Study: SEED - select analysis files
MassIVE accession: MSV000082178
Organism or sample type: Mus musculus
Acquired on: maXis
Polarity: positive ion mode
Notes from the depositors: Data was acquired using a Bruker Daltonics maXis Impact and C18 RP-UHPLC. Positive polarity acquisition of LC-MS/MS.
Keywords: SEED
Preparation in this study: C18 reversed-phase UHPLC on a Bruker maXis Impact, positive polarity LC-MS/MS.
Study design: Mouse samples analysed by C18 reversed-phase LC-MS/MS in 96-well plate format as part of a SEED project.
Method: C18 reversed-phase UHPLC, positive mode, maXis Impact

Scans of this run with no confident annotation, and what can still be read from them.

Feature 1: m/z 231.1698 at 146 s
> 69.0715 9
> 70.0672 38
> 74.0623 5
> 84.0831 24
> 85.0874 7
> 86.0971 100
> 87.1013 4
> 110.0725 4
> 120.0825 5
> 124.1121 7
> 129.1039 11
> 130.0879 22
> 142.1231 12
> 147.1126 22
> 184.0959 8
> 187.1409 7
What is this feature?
C11H23N2O3+; most likely C11H22N2O3 as [M+H]+. No structure assigned. Class: Carboxylic acids and derivatives. This scan alone may not settle the call.
Peak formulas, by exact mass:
147.1126 = C6H15N2O2+ (loss of C5H8O)
142.1231 = C8H16NO+ (loss of C3H7NO2)
124.1121 = C8H14N+ (loss of C3H9NO3)
86.0971 = C5H12N+ (loss of C6H11NO3)

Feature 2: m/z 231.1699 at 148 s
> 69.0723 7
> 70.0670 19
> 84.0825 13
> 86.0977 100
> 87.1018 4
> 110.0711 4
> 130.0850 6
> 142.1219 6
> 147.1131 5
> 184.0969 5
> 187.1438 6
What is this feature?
Composition C11H23N2O3+; not identified further. This scan alone may not settle the call.

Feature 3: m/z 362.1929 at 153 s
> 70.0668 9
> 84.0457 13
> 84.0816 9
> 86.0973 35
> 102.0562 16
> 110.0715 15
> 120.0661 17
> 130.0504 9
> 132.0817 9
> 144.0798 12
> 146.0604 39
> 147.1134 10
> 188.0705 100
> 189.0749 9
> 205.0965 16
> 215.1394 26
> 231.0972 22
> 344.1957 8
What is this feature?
C15H28N3O7+; most likely C15H27N3O7 as [M+H]+. No structure assigned. This scan alone may not settle the call.
Chance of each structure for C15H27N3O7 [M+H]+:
Thr-Glu-Leu, CC(C)CC(NC(=O)C(CCC(=O)O)NC(=O)C(N)C(C)O)C(=O)O (0.11)
Thr-Glu-Ile, CCC(C)C(NC(=O)C(CCC(=O)O)NC(=O)C(N)C(C)O)C(=O)O (0.10)
something else (0.79)
Peak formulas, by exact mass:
231.0972 = C9H15N2O5+ (loss of C6H13NO2)
215.1394 = C10H19N2O3+ (loss of C5H9NO4)
188.0705 = C11H10NO2+ (loss of C4H18N2O5)
147.1134 = C6H15N2O2+
146.0604 = C9H8NO+
132.0817 = C9H10N+
130.0504 = C5H8NO3+
110.0715 = C5H8N3+
86.0973 = C5H12N+
84.0816 = C5H10N+

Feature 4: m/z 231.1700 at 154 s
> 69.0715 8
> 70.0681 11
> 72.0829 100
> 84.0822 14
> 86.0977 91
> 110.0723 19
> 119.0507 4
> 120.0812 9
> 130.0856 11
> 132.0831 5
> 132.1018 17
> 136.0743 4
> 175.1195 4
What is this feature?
Composition C11H23N2O3+; not identified further. This scan alone may not settle the call.

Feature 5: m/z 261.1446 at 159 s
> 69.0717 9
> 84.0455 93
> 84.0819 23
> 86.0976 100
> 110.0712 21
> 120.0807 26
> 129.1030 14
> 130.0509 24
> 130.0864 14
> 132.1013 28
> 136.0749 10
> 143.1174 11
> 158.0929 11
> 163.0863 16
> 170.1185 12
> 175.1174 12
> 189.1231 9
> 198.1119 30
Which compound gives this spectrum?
[M+H]+ of C11H20N2O5; a weak lead is gamma-Glutamylleucine, CC(C)CC(NC(=O)CCC(N)C(=O)O)C(=O)O or something close to it. Class: Carboxylic acids and derivatives.
Chance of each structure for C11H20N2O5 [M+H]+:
gamma-Glutamylleucine, CC(C)CC(NC(=O)CCC(N)C(=O)O)C(=O)O (0.25)
gamma-Glu-Ile, CCC(C)C(NC(=O)CCC(N)C(=O)O)C(=O)O (0.21)
Glu-Leu, CC(C)CC(NC(=O)C(N)CCC(=O)O)C(=O)O (0.06)
something else (0.48)
Peak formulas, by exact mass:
198.1119 = C10H16NO3+ (loss of CH5NO2)
189.1231 = C8H17N2O3+ (loss of C3H4O2)
170.1185 = C9H16NO2+ (loss of C2H5NO3)
163.0863 = C9H11N2O+ (loss of C2H10O4)
143.1174 = C7H15N2O+ (loss of C4H6O4)
132.1013 = C6H14NO2+ (loss of C5H7NO3)
130.0864 = C6H12NO2+ (loss of C5H9NO3)
130.0509 = C5H8NO3+ (loss of C6H13NO2)
86.0976 = C5H12N+ (loss of C6H9NO5)
84.0819 = C5H10N+ (loss of C6H11NO5)
84.0455 = C4H6NO+ (loss of C7H15NO4)

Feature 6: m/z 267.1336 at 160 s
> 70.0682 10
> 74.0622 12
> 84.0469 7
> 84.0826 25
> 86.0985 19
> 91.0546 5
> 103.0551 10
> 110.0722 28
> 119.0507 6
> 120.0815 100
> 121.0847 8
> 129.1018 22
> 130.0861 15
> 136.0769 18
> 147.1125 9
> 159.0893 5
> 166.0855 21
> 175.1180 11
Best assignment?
[M+H]+ of C13H18N2O4; a weak lead is H-Thr-Phe-OH, CC(O)C(N)C(=O)NC(Cc1ccccc1)C(=O)O or something close to it. Class: Carboxylic acids and derivatives.
Chance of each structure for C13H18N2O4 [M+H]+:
H-Thr-Phe-OH, CC(O)C(N)C(=O)NC(Cc1ccccc1)C(=O)O (0.18)
something else (0.82)
Peak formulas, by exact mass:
147.1125 = C6H15N2O2+ (loss of C7H4O2)
130.0861 = C6H12NO2+ (loss of C7H7NO2)
103.0551 = C8H7+ (loss of C5H12N2O4)
91.0546 = C7H7+ (loss of C6H12N2O4)

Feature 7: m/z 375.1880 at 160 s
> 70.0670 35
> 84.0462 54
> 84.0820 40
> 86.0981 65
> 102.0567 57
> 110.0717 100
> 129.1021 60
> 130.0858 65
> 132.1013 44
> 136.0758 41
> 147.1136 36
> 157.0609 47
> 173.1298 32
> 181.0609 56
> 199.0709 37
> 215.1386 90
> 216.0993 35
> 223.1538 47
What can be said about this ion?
Best ion formula, uncertain: C15H27N4O7+. This scan alone may not settle the call.
Peak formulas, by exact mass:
223.1538 = C10H23O5+ (loss of C5H4N4O2)
215.1386 = C10H19N2O3+ (loss of C5H8N2O4)
199.0709 = C8H11N2O4+ (loss of C7H16N2O3)
181.0609 = C8H9N2O3+ (loss of C7H18N2O4)
157.0609 = C6H9N2O3+
147.1136 = C6H15N2O2+
132.1013 = C6H14NO2+
130.0858 = C6H12NO2+
110.0717 = C5H8N3+

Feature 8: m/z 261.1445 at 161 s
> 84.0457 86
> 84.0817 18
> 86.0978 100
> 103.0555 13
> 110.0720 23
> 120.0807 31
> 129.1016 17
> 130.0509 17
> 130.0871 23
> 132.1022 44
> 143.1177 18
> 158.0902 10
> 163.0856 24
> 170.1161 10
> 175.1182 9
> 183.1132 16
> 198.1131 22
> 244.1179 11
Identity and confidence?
Composition C11H21N2O5+; not identified further.
Peak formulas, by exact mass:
244.1179 = C11H18NO5+ (loss of NH3)
198.1131 = C10H16NO3+ (loss of CH5NO2)
183.1132 = C9H15N2O2+ (loss of C2H6O3)
143.1177 = C7H15N2O+ (loss of C4H6O4)
132.1022 = C6H14NO2+ (loss of C5H7NO3)
130.0871 = C6H12NO2+ (loss of C5H9NO3)
130.0509 = C5H8NO3+ (loss of C6H13NO2)
84.0817 = C5H10N+ (loss of C6H11NO5)

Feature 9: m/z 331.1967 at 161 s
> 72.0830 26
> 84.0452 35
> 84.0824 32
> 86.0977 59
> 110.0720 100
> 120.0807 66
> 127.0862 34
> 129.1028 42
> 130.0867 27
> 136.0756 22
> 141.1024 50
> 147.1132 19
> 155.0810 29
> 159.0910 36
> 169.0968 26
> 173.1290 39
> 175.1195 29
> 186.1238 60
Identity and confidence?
C14H27N4O5+; most likely C14H26N4O5 as [M+H]+. No structure assigned. This scan alone may not settle the call.
Chance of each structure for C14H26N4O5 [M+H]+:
Asn-Val-Val, CC(C)C(NC(=O)C(NC(=O)C(N)CC(N)=O)C(C)C)C(=O)O (0.44)
something else (0.56)
Peak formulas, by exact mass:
186.1238 = C8H16N3O2+ (loss of C6H11NO3)
175.1195 = C6H15N4O2+ (loss of C8H12O3)
173.1290 = C8H17N2O2+ (loss of C6H10N2O3)
169.0968 = C8H13N2O2+ (loss of C6H14N2O3)
155.0810 = C7H11N2O2+ (loss of C7H16N2O3)
147.1132 = C6H15N2O2+ (loss of C8H12N2O3)
141.1024 = C7H13N2O+ (loss of C7H14N2O4)
130.0867 = C6H12NO2+
127.0862 = C6H11N2O+
110.0720 = C5H8N3+
84.0452 = C4H6NO+

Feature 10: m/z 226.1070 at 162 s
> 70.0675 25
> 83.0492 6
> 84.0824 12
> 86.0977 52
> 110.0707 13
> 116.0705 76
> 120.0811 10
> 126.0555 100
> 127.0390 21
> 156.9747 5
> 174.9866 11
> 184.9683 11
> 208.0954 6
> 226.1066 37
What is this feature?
C11H16NO4+; most likely C11H15NO4 as [M+H]+. No structure assigned. This scan alone may not settle the call.
Chance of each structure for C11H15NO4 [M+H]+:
5-(3-hydroxy-2-methyl-4-oxo-1-pyridinyl)pentanoic acid, Cc1c(O)c(=O)ccn1CCCCC(=O)O (0.20)
something else (0.80)
Peak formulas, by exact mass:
226.1066 = precursor
127.0390 = C6H7O3+ (loss of C5H9NO)
126.0555 = C6H8NO2+ (loss of C5H8O2)
116.0705 = C5H10NO2+ (loss of C6H6O2)
83.0492 = C5H7O+ (loss of C6H9NO3)

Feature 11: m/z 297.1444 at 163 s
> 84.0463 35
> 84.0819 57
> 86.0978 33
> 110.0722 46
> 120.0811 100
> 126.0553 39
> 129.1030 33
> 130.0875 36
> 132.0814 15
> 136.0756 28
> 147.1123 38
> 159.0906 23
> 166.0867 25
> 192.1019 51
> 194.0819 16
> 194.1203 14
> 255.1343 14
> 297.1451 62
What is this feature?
C14H21N2O5+; most likely C14H20N2O5 as [M+H]+. No structure assigned. Class: Carboxylic acids and derivatives. This scan alone may not settle the call.
Chance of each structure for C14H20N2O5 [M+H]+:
CC(=O)NC(CCCCn1cc(O)c(=O)cc1C)C(=O)O (in silico) (0.07)
CC(=O)NC(CCCCn1ccc(=O)c(O)c1C)C(=O)O (in silico) (0.05)
CC(=O)NC(CCCCNCC(=O)c1ccco1)C(=O)O (in silico) (0.04)
something else (0.84)
Peak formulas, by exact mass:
297.1451 = precursor
255.1343 = C12H19N2O4+ (loss of C2H2O)
194.0819 = C10H12NO3+ (loss of C4H9NO2)
192.1019 = C11H14NO2+ (loss of C3H7NO3)
166.0867 = C9H12NO2+ (loss of C5H9NO3)
147.1123 = C6H15N2O2+ (loss of C8H6O3)
132.0814 = C9H10N+ (loss of C5H11NO5)
130.0875 = C6H12NO2+ (loss of C8H9NO3)
126.0553 = C6H8NO2+ (loss of C8H13NO3)
84.0819 = C5H10N+

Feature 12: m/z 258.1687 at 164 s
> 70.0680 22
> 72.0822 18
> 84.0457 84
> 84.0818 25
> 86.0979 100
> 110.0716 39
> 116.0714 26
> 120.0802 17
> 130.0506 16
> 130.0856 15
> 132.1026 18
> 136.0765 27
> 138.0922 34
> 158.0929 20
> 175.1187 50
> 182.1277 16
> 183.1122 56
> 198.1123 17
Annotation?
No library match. Formula: undetermined. Fragments with one fitting formula: 132.1026 C6H14NO2+, 110.0716 C5H8N3+. Possible markers: 110.0716 (histidine immonium).

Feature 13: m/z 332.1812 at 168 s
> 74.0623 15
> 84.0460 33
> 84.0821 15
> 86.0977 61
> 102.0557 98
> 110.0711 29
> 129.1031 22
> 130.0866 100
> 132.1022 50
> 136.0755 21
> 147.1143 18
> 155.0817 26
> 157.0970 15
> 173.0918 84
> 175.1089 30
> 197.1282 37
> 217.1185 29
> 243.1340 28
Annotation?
C14H26N3O6+; most likely C14H25N3O6 as [M+H]+. No structure assigned.
Peak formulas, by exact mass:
243.1340 = C11H19N2O4+ (loss of C3H7NO2)
217.1185 = C9H17N2O4+ (loss of C5H9NO2)
197.1282 = C10H17N2O2+ (loss of C4H9NO4)
175.1089 = C7H15N2O3+ (loss of C7H11NO3)
173.0918 = C7H13N2O3+ (loss of C7H13NO3)
157.0970 = C7H13N2O2+ (loss of C7H13NO4)
155.0817 = C7H11N2O2+ (loss of C7H15NO4)
132.1022 = C6H14NO2+
130.0866 = C6H12NO2+
110.0711 = C5H8N3+
102.0557 = C4H8NO2+

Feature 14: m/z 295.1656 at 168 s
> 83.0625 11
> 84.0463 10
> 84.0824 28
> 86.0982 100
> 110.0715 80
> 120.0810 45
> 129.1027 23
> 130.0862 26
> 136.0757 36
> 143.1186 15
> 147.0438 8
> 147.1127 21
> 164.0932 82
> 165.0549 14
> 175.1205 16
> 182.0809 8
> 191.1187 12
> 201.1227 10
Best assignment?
Best ion formula, uncertain: C15H23N2O4+.

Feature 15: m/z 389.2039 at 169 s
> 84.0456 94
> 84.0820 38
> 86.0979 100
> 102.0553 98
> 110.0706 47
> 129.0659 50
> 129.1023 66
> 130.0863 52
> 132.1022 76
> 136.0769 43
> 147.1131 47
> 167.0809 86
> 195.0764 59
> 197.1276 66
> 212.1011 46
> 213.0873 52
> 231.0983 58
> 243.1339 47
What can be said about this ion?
Composition C16H29N4O7+; not identified further.
Peak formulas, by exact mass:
243.1339 = C11H19N2O4+ (loss of C5H10N2O3)
231.0983 = C9H15N2O5+ (loss of C7H14N2O2)
213.0873 = C9H13N2O4+ (loss of C7H16N2O3)
195.0764 = C9H11N2O3+ (loss of C7H18N2O4)
167.0809 = C8H11N2O2+
147.1131 = C6H15N2O2+
132.1022 = C6H14NO2+
130.0863 = C6H12NO2+
129.0659 = C5H9N2O2+
110.0706 = C5H8N3+
102.0553 = C4H8NO2+

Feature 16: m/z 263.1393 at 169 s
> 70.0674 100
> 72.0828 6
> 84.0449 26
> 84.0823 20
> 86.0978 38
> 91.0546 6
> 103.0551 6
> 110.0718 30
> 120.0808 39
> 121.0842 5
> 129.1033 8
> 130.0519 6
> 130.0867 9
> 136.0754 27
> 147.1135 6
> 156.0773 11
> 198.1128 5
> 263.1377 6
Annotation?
Best ion formula, uncertain: C14H19N2O3+. May be an in-source fragment.

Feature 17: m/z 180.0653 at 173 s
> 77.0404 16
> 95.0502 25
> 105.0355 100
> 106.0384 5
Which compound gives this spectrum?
Composition C9H10NO3+; not identified further. This scan alone may not settle the call. Much of the strong signal is not assigned to this ion.

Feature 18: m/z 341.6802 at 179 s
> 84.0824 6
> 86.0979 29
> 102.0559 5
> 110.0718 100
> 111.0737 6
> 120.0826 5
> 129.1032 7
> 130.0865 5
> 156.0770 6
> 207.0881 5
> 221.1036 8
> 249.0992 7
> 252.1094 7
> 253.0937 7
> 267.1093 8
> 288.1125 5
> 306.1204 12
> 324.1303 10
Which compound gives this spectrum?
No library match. Formula: undetermined. Fragments with one fitting formula: 130.0865 C6H12NO2+, 110.0718 C5H8N3+. Possible markers: 110.0718 (histidine immonium).

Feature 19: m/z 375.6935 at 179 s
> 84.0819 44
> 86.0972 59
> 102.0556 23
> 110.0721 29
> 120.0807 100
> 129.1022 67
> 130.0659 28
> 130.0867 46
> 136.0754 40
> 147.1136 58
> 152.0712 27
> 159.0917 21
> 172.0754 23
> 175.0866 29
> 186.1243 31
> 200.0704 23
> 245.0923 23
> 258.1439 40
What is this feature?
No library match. Formula: undetermined. Fragments with one fitting formula: 159.0917 C10H11N2+, 152.0712 C8H10NO2+, 147.1136 C6H15N2O2+, 130.0867 C6H12NO2+, 130.0659 C9H8N+, 102.0556 C4H8NO2+. Possible markers: 159.0917 (tryptophan immonium), 130.0659 (indole methylene).

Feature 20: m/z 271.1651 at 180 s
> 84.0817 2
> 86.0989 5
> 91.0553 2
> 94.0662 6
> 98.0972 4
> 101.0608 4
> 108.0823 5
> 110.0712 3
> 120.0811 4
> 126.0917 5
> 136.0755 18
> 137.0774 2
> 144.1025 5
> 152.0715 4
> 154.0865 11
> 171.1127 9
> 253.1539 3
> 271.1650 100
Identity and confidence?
C13H23N2O4+; most likely C13H22N2O4 as [M+H]+. No structure assigned.
Chance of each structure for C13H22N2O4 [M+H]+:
O=C(O)CCCCN=CCC=NCCCCC(=O)O (in silico) (0.10)
something else (0.90)
Peak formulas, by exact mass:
271.1650 = precursor
171.1127 = C8H15N2O2+ (loss of C5H8O2)
154.0865 = C8H12NO2+ (loss of C5H11NO2)
152.0715 = C8H10NO2+ (loss of C5H13NO2)
144.1025 = C7H14NO2+ (loss of C6H9NO2)
126.0917 = C7H12NO+ (loss of C6H11NO3)
101.0608 = C5H9O2+ (loss of C8H14N2O2)
98.0972 = C6H12N+ (loss of C7H11NO4)
94.0662 = C6H8N+ (loss of C7H15NO4)
91.0553 = C7H7+ (loss of C6H16N2O4)
84.0817 = C5H10N+ (loss of C8H13NO4)

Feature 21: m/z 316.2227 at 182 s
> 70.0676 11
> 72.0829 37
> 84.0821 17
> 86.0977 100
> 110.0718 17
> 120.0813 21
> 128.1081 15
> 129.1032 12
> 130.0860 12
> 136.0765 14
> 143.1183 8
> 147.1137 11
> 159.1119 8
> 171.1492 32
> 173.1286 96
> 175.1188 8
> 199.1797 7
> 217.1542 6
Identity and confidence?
C15H30N3O4+; most likely C15H29N3O4 as [M+H]+. No structure assigned.
Peak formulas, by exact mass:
217.1542 = C10H21N2O3+ (loss of C5H9NO)
173.1286 = C8H17N2O2+ (loss of C7H13NO2)
171.1492 = C9H19N2O+ (loss of C6H11NO3)
147.1137 = C6H15N2O2+ (loss of C9H15NO2)
143.1183 = C7H15N2O+ (loss of C8H15NO3)
130.0860 = C6H12NO2+ (loss of C9H18N2O2)
128.1081 = C7H14NO+ (loss of C8H16N2O3)
110.0718 = C5H8N3+

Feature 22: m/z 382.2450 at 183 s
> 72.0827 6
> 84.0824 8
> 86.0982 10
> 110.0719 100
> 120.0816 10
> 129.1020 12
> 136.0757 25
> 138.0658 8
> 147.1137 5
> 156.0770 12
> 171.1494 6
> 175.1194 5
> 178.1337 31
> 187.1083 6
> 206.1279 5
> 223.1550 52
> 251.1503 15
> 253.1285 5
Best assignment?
[M+H]+ of C18H31N5O4; a weak lead is CCC(C)C(NC(=O)C(Cc1cnc[nH]1)NC(=O)C(N)CC(C)C)C(=O)O or something close to it. Class: Polypeptides.
Peak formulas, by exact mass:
251.1503 = C12H19N4O2+ (loss of C6H13NO2)
223.1550 = C11H19N4O+ (loss of C7H13NO3)
187.1083 = C8H15N2O3+ (loss of C10H17N3O)
178.1337 = C10H16N3+
175.1194 = C6H15N4O2+
171.1494 = C9H19N2O+
156.0770 = C6H10N3O2+
147.1137 = C6H15N2O2+
138.0658 = C6H8N3O+
110.0719 = C5H8N3+

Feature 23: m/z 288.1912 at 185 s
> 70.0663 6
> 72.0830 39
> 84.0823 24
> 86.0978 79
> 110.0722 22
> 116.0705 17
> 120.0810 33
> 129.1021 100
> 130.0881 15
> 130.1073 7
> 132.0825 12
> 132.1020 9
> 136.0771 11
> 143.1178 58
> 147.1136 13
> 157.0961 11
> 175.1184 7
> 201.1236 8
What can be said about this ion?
C13H26N3O4+; most likely C13H25N3O4 as [M+H]+. No structure assigned. This scan alone may not settle the call.
Peak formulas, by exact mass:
201.1236 = C9H17N2O3+ (loss of C4H9NO)
147.1136 = C6H15N2O2+ (loss of C7H11NO2)
143.1178 = C7H15N2O+ (loss of C6H11NO3)
132.1020 = C6H14NO2+ (loss of C7H12N2O2)
116.0705 = C5H10NO2+ (loss of C8H16N2O2)
110.0722 = C5H8N3+ (loss of C8H18O4)

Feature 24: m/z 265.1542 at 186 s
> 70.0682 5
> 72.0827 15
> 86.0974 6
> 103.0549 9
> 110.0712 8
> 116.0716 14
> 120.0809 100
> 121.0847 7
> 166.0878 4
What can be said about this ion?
Likely Phenylalanylvaline, CC(C)C(NC(=O)C(N)Cc1ccccc1)C(=O)O or a close isomer (C14H20N2O3, [M+H]+). Class: Carboxylic acids and derivatives.
Chance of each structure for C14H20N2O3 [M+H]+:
Phenylalanylvaline, CC(C)C(NC(=O)C(N)Cc1ccccc1)C(=O)O (0.75)
something else (0.25)
Peak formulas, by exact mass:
116.0716 = C5H10NO2+ (loss of C9H11NO)
103.0549 = C8H7+ (loss of C6H14N2O3)
86.0974 = C5H12N+ (loss of C9H9NO3)

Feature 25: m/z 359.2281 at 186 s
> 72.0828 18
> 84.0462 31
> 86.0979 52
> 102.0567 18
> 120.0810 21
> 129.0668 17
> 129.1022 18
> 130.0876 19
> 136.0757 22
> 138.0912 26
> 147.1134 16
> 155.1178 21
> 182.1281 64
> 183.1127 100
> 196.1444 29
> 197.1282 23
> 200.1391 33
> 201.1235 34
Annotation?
[M+H]+ of C16H30N4O5; a weak lead is Gln-Val-Leu, CC(C)CC(NC(=O)C(NC(=O)C(N)CCC(N)=O)C(C)C)C(=O)O or something close to it.
Chance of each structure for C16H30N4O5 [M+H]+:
Gln-Val-Leu, CC(C)CC(NC(=O)C(NC(=O)C(N)CCC(N)=O)C(C)C)C(=O)O (0.28)
Gln-Val-Ile, CCC(C)C(NC(=O)C(NC(=O)C(N)CCC(N)=O)C(C)C)C(=O)O (0.08)
something else (0.64)
Peak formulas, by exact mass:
201.1235 = C9H17N2O3+ (loss of C7H14N2O2)
200.1391 = C9H18N3O2+ (loss of C7H13NO3)
197.1282 = C10H17N2O2+ (loss of C6H14N2O3)
196.1444 = C10H18N3O+ (loss of C6H13NO4)
183.1127 = C9H15N2O2+ (loss of C7H16N2O3)
155.1178 = C8H15N2O+
147.1134 = C6H15N2O2+
138.0912 = C8H12NO+
129.0668 = C5H9N2O2+
